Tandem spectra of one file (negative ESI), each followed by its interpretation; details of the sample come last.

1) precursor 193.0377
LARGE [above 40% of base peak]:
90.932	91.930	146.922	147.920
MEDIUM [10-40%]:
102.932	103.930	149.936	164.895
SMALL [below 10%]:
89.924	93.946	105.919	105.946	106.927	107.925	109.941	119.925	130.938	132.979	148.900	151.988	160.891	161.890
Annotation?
Reads as inorganic or metal-containing ion. The spectrum may be mixed. It comes off at 38.8 min. CE 21.5.

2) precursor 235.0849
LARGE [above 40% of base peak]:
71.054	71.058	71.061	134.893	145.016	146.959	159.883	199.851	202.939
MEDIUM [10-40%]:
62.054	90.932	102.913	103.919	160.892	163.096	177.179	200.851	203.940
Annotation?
Reads as inorganic or metal-containing ion. This scan alone may not settle the call. It comes off at 38.8 min. CE 21.5.

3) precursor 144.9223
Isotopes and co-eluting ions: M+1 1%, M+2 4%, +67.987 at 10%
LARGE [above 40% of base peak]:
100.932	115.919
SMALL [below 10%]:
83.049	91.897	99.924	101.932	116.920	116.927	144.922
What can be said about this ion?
Reads as inorganic or metal-containing ion. It comes off at 38.8 min. CE 21.5.

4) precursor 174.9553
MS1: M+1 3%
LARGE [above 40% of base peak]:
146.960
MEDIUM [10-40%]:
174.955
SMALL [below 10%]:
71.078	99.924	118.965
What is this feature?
Reads as inorganic or metal-containing ion. It comes off at 38.8 min. CE 21.5.

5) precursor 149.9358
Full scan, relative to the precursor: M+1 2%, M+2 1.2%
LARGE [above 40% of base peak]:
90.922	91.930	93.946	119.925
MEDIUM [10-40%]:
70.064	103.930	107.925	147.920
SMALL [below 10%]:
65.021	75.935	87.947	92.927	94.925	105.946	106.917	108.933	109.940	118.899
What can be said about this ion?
Reads as inorganic or metal-containing ion. It comes off at 38.8 min. CE 21.5.

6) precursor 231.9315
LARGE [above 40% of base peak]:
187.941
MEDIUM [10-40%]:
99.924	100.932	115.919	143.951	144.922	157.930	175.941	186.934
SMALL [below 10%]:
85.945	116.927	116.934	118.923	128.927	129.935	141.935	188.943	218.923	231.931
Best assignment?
Reads as inorganic or metal-containing ion. It comes off at 38.8 min. CE 21.5.

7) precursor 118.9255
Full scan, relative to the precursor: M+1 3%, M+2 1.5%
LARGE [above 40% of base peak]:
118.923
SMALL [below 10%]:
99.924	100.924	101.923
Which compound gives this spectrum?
Reads as inorganic or metal-containing ion. It comes off at 38.8 min. CE 21.5.

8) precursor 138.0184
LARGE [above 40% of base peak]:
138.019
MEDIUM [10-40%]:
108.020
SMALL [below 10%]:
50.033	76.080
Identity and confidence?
Reads as inorganic or metal-containing ion. This scan alone may not settle the call. It comes off at 38.8 min. CE 21.5.

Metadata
Source: Solanum lycopersicum
Acquired on: Thermo Q Exactive Plus Orbitrap
Run details: method: C30 reversed phase, negative mode; treatment: control (no waterlogging); material: roots; strain: Moneymaker; extract: isopropanol/chloroform/methanol lipid extraction; chromatography: Reversed phase; Thermo Accucore C30 (150 x 2.1mm,2.6um)
Study: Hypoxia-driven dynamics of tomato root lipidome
